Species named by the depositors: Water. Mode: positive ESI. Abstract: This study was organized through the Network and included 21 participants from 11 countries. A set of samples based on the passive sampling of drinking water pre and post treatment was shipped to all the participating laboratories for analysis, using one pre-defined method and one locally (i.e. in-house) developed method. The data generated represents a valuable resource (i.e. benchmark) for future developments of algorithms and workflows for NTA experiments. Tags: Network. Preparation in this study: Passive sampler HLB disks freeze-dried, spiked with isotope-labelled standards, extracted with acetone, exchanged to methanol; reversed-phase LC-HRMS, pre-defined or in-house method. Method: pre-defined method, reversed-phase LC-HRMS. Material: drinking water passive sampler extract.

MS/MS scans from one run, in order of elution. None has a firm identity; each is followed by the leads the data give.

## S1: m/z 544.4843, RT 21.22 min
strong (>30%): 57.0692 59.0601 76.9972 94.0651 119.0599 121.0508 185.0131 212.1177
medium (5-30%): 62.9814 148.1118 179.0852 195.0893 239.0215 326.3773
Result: Small ions: 148.1118 C10H14N+, 94.0651 C6H8N+, 59.0601 C2H7N2+.

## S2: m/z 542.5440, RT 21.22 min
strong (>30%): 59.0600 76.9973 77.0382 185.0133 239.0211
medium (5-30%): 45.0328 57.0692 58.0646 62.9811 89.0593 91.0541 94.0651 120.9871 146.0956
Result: Small ions: 91.0541 C7H7+, 77.0382 C6H5+, 59.0600 C2H7N2+. Possible markers: 91.0541 (benzyl or tropylium).

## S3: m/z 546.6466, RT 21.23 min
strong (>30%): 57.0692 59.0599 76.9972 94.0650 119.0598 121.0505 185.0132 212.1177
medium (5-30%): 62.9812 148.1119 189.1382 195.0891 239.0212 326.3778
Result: Small ions: 148.1119 C10H14N+, 94.0650 C6H8N+, 59.0599 C2H7N2+.

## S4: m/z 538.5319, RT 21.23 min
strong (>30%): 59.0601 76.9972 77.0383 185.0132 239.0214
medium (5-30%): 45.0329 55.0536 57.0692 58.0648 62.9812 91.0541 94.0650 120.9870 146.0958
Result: Small ions: 77.0383 C6H5+, 59.0601 C2H7N2+, 58.0648 C3H8N+.

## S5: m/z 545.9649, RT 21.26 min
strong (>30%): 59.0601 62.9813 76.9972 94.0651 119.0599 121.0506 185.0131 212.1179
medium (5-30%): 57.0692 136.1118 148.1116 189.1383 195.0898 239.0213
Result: Small ions: 136.1118 C9H14N+, 94.0651 C6H8N+, 59.0601 C2H7N2+.

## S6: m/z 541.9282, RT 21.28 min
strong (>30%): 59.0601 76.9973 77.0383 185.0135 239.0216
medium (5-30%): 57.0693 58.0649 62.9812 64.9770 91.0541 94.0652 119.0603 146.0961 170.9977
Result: Small ions: 77.0383 C6H5+, 59.0601 C2H7N2+, 58.0649 C3H8N+.

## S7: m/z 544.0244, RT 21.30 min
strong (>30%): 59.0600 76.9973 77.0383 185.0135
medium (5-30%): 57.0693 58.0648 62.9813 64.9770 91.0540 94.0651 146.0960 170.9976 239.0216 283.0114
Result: Small ions: 77.0383 C6H5+, 59.0600 C2H7N2+, 58.0648 C3H8N+.

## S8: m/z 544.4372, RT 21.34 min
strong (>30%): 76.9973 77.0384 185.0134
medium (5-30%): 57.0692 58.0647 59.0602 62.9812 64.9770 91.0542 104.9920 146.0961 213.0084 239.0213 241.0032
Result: Small ions: 146.0961 C10H12N+, 77.0384 C6H5+, 59.0602 C2H7N2+.

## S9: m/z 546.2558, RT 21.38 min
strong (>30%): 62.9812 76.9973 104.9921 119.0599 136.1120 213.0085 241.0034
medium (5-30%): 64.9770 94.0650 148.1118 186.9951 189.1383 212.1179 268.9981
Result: Small ions: 148.1118 C10H14N+, 136.1120 C9H14N+, 94.0650 C6H8N+.

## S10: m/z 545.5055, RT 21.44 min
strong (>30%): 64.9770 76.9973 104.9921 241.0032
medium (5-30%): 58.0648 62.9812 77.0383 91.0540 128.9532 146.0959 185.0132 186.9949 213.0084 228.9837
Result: Small ions: 91.0540 C7H7+, 77.0383 C6H5+, 58.0648 C3H8N+.

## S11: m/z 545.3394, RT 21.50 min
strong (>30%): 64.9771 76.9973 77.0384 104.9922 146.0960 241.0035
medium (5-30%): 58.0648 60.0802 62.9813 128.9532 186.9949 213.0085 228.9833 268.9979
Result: Small ions: 77.0384 C6H5+, 58.0648 C3H8N+.

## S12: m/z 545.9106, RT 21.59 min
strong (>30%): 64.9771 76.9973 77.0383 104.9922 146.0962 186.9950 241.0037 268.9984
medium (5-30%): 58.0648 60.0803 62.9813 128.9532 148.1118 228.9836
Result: Small ions: 148.1118 C10H14N+, 146.0962 C10H12N+, 77.0383 C6H5+.

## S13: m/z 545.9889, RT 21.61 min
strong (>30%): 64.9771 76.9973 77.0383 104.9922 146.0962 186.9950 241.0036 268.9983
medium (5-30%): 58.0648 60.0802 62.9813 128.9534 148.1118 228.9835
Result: Small ions: 148.1118 C10H14N+, 146.0962 C10H12N+, 77.0383 C6H5+.

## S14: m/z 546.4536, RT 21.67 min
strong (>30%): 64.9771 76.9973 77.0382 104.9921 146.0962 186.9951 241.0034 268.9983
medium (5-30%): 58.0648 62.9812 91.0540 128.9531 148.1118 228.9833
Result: Small ions: 148.1118 C10H14N+, 146.0962 C10H12N+, 77.0382 C6H5+.

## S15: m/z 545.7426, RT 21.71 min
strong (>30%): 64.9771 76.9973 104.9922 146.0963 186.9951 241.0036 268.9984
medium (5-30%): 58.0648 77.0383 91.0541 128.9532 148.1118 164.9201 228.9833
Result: Small ions: 148.1118 C10H14N+, 146.0963 C10H12N+, 77.0383 C6H5+.
